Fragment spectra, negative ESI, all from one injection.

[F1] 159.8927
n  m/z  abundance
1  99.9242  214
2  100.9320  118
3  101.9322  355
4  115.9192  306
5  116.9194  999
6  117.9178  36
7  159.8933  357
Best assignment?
Likely inorganic or metal-containing ion. The spectrum may be mixed. Retention 36.9 min. Energy setting: 21.5.

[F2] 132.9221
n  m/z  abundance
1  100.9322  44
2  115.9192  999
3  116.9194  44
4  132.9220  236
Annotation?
Likely inorganic or metal-containing ion. This scan alone may not settle the call. Retention 37.0 min. Energy setting: 21.5.

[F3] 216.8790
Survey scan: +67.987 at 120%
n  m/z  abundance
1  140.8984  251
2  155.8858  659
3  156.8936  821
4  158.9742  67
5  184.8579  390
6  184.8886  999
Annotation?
Likely inorganic or metal-containing ion. Retention 37.0 min. Energy setting: 21.5.

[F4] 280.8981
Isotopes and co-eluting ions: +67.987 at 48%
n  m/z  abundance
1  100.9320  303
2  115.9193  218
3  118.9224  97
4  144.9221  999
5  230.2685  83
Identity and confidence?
Likely inorganic or metal-containing ion. Retention 37.0 min. Energy setting: 21.5.

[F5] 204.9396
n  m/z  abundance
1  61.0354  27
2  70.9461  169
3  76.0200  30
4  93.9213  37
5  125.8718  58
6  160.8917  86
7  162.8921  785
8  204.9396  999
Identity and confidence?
Likely inorganic or metal-containing ion. Retention 37.0 min. Energy setting: 21.5.

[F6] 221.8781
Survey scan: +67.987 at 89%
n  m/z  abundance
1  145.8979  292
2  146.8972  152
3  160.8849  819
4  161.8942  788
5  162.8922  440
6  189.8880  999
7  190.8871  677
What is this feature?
Likely inorganic or metal-containing ion. Retention 37.0 min. Energy setting: 21.5.

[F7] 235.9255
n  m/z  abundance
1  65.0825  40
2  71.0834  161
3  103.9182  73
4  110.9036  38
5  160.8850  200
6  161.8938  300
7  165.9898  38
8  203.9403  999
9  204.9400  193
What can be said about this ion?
Likely inorganic or metal-containing ion. The spectrum may be mixed. Retention 37.0 min. Energy setting: 21.5.

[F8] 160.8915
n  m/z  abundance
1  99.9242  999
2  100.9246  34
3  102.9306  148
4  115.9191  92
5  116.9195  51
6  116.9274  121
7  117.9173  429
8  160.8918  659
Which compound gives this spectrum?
Likely inorganic or metal-containing ion. The spectrum may be mixed. Retention 37.0 min. Energy setting: 21.5.

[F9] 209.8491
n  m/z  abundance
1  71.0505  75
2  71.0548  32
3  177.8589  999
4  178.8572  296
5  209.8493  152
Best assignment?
Likely inorganic or metal-containing ion. This scan alone may not settle the call. Retention 37.0 min. Energy setting: 21.5.

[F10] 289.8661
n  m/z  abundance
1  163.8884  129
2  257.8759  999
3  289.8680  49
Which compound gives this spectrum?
Likely inorganic or metal-containing ion. This scan alone may not settle the call. Retention 37.0 min. Energy setting: 21.5.

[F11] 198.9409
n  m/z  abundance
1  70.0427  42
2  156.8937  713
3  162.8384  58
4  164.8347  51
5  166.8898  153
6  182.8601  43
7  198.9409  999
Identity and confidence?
Likely inorganic or metal-containing ion. Retention 37.0 min. Energy setting: 21.5.

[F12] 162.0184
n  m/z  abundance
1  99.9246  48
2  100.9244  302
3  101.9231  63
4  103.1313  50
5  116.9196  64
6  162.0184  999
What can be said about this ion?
Likely inorganic or metal-containing ion. The spectrum may be mixed. Retention 37.0 min. Energy setting: 21.5.

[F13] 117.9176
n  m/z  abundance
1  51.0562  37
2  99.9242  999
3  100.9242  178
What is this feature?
Likely inorganic or metal-containing ion. This scan alone may not settle the call. The spectrum may be mixed. Retention 37.0 min. Energy setting: 21.5.

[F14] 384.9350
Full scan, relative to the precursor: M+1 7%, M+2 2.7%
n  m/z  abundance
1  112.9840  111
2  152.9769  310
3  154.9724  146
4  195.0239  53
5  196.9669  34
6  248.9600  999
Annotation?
Likely inorganic or metal-containing ion. Retention 37.0 min. Energy setting: 21.5.

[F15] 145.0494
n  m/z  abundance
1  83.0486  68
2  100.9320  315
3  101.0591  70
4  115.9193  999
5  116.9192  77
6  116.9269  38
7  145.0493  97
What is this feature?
Likely inorganic or metal-containing ion. The spectrum may be mixed. Retention 37.0 min. Energy setting: 21.5.

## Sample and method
Source: Solanum lycopersicum
Acquired on: Thermo Q Exactive Plus Orbitrap
Sample: extract: isopropanol/chloroform/methanol lipid extraction; method: C30 reversed phase, negative mode; strain: Moneymaker; treatment: hypoxia (48 h waterlogging); material: roots; chromatography: Reversed phase; Thermo Accucore C30 (150 x 2.1mm,2.6um)
Dataset: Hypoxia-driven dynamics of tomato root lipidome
